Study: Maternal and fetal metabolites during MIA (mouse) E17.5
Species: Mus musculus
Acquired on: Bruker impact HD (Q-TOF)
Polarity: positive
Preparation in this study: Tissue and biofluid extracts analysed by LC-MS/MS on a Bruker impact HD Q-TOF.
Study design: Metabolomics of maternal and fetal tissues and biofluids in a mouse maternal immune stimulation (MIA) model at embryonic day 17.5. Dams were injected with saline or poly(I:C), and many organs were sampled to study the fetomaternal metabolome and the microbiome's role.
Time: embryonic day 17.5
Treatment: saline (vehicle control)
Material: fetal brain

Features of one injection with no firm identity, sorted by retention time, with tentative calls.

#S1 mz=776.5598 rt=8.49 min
146.9826,0.09 184.0745,1.00[C5H15NO4P+] 385.2762,0.47 386.2820,0.10 392.2954,0.22 476.3145,0.12[C24H47NO6P+] 575.5097,0.09[C37H67O4+] 597.4923,0.08 721.4910,0.15 755.5771,0.07 773.5352,0.09 774.0233,0.08 774.5452,0.14 776.5690,0.39[precursor].
ID: Ion formula probably C45H79NO7P+. Likely class: Glycerophospholipids. Confidence 0.74.

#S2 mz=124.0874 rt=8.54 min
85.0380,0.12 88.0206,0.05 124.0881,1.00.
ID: Ion formula probably C6H10N3+. This scan alone may not settle the call.

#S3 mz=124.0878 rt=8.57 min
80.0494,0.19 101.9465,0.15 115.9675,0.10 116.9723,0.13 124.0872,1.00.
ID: Ion formula probably C6H10N3+. This scan alone may not settle the call.

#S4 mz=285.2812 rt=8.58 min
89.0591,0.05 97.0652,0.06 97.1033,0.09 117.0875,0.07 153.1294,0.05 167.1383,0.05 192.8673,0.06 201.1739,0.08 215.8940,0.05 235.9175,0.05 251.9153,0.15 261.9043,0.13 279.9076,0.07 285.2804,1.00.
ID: Ion formula probably C18H37O2+. This scan alone may not settle the call.

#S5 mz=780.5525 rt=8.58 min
86.0956,0.06 125.0022,0.05 146.9824,0.27[C2H5NaO4P+] 164.9947,0.04 184.0758,1.00 385.2718,0.05 575.5045,0.12 597.4916,0.21 598.4904,0.10 721.4812,0.16[C39H71NaO8P+ (C3H9N lost)] 722.4929,0.07 776.5458,0.04 778.5607,0.10 780.5536,0.81[precursor].
ID: Ion formula probably C42H80NNaO8P+. Likely class: Glycerophospholipids. Confidence 0.62.

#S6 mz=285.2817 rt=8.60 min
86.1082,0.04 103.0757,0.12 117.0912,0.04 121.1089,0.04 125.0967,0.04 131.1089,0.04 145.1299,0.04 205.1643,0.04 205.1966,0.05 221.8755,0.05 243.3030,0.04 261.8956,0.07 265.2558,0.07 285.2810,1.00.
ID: Ion formula probably C18H37O2+. This scan alone may not settle the call.

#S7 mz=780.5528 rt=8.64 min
86.0956,0.04 146.9859,0.18[C4H4O4P+] 164.9933,0.05[C2H7NaO5P+] 184.0750,1.00 385.2750,0.08 389.3132,0.04 575.5020,0.05 597.4852,0.14 598.4956,0.10[C33H70NNaO4P+ (C9H10O4 lost)] 599.5029,0.05 721.4792,0.19[C39H71NaO8P+ (C3H9N lost)] 722.4780,0.06[C38H70NNaO8P+ (C4H10 lost)] 778.5898,0.06 780.5569,0.47[precursor].
ID: Ion formula probably C42H80NNaO8P+. Confidence 0.62.

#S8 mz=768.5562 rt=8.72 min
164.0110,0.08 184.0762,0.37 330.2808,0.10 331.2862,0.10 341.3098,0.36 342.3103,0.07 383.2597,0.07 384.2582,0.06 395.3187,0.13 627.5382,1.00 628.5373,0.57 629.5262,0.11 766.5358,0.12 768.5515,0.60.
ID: Losses from the precursor: C2H8NO4P to 627.5382.

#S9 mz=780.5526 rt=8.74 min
86.0970,0.05[C5H12N+] 146.9842,0.15 184.0741,1.00 185.0760,0.10 385.2759,0.08 386.2754,0.04 389.3069,0.07 575.5046,0.07 597.4889,0.11 598.4910,0.08 721.4755,0.11 722.4730,0.05 778.5798,0.07 780.5588,0.52[precursor].
ID: Ion formula probably C42H80NNaO8P+. Likely class: Glycerophospholipids. Confidence 0.62.

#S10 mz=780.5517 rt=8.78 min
125.0000,0.06 146.9835,0.17[C2H5NaO4P+] 184.0758,1.00 185.0803,0.06 385.2689,0.05 575.5012,0.06 597.4839,0.17 598.4933,0.05 721.4780,0.16 722.4846,0.08 777.5649,0.09 778.5665,0.06 778.5952,0.05 780.5555,0.43[precursor].
ID: Ion formula probably C42H80NNaO8P+. Likely class: Glycerophospholipids. Confidence 0.62.

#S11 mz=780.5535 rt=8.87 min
125.0020,0.05 146.9835,0.16[C2H5NaO4P+] 184.0749,1.00 385.2707,0.08 389.3085,0.07[C25H41O3+] 392.3006,0.05 575.5035,0.06[C35H68NaO4+] 597.4891,0.15 598.4918,0.06 721.4757,0.09 776.5505,0.08 777.5818,0.05 778.5743,0.13 780.5494,0.47[precursor].
ID: Ion formula probably C42H80NNaO8P+. Likely class: Glycerophospholipids. Confidence 0.62.

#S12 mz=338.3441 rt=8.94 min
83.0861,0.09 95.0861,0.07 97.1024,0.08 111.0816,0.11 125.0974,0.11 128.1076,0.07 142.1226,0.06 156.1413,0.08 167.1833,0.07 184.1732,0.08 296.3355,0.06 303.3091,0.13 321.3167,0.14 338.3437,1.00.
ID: Tentatively the lipid FA 22:1 amide (C22H43NO, [M+H]+).

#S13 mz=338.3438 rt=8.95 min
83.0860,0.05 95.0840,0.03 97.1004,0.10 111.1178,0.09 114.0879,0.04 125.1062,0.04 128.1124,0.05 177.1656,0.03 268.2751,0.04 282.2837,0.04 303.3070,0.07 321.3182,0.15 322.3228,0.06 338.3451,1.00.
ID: Probably FA 22:1 amide, C22H43NO, as [M+H]+.

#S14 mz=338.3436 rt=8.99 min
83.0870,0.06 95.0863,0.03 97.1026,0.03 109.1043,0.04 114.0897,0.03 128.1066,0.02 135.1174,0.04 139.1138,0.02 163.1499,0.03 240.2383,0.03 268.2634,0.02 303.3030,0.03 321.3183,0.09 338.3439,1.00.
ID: Ion formula C22H44NO+; adduct and structure open.

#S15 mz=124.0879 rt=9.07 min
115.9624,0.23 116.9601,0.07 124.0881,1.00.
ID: Ion formula probably C6H10N3+. This scan alone may not settle the call.

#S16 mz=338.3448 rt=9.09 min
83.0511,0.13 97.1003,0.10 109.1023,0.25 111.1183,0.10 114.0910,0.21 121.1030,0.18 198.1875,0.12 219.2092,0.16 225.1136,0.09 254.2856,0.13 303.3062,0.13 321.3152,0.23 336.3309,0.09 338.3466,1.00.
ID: Ion formula C22H44NO+; adduct and structure open. This scan alone may not settle the call.

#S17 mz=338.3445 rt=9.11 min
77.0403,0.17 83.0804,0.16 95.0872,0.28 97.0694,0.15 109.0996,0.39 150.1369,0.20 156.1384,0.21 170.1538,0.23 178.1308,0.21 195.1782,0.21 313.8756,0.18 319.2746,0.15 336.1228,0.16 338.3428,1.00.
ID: Ion formula probably C22H44NO+. This scan alone may not settle the call.

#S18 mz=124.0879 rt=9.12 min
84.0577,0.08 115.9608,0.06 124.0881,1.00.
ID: Ion formula probably C6H10N3+. This scan alone may not settle the call.

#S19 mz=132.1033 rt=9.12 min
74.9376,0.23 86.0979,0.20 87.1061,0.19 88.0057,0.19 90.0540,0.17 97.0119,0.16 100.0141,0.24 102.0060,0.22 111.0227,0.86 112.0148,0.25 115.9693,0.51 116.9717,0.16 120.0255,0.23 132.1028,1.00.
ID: Ion formula C6H14NO2+; adduct and structure open. This scan alone may not settle the call. Much of the strong signal is not assigned to this ion.

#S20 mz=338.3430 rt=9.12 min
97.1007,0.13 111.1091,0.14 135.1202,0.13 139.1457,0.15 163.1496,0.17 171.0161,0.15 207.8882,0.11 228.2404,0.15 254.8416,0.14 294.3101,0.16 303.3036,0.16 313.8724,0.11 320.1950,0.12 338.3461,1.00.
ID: Ion formula C22H44NO+; adduct and structure open. This scan alone may not settle the call.

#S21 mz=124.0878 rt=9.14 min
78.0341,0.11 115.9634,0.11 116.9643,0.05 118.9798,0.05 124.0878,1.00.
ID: Ion formula probably C6H10N3+. This scan alone may not settle the call.

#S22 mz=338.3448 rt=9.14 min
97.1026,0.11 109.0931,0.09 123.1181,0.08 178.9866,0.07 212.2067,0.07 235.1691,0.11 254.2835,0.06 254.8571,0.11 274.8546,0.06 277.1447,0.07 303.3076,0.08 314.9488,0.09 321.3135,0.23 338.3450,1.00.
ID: Ion formula probably C22H44NO+. This scan alone may not settle the call.

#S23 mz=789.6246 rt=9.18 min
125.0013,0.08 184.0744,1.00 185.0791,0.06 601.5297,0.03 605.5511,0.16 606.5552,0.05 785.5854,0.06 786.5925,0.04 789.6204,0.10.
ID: Tentatively the lipid PC 36:1 (C44H86NO8P, [M+H]+). The selected precursor is its M+1 isotope peak. Confidence 0.61.

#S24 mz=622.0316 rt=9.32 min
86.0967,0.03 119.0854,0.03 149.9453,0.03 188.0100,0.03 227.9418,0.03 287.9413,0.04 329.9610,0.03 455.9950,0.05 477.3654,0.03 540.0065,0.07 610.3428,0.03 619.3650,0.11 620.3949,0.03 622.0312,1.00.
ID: By mass alone: 86.0967 C5H12N+.

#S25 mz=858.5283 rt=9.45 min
184.0764,0.31[C12H10NO+] 208.0008,1.00 305.9848,0.13 313.2724,0.16 599.5085,0.65 600.5071,0.33 601.5024,0.12 651.5316,0.20 670.4933,0.10 673.5155,0.29 674.5257,0.12 677.5385,0.17 855.4749,0.15 858.5271,0.62[precursor].
ID: Ion C46H78NNaO10P+, likely [M+Na]+ of C46H78NO10P; structure open. Likely class: Glycerophospholipids. Confidence 0.71.

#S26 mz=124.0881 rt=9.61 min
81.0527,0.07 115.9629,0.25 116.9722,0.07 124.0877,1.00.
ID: Ion formula probably C6H10N3+. This scan alone may not settle the call.

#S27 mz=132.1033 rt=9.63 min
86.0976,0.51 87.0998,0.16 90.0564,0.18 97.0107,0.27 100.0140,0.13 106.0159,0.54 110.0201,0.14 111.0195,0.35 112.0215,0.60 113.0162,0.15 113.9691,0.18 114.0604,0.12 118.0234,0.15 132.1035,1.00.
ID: Losses from the precursor: C3H6 to 90.0564, CH2O2 to 86.0976. By mass alone: 90.0564 C3H8NO2+, 86.0976 C5H12N+.

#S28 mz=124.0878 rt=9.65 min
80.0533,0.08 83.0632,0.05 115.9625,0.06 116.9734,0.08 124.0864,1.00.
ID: Ion formula probably C6H10N3+. This scan alone may not settle the call.

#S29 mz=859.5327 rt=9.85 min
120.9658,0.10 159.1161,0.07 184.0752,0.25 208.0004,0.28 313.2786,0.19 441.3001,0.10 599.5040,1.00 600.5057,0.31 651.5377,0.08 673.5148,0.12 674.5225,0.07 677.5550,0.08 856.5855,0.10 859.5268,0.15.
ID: Ion formula probably C45H80O13P+. This scan alone may not settle the call.
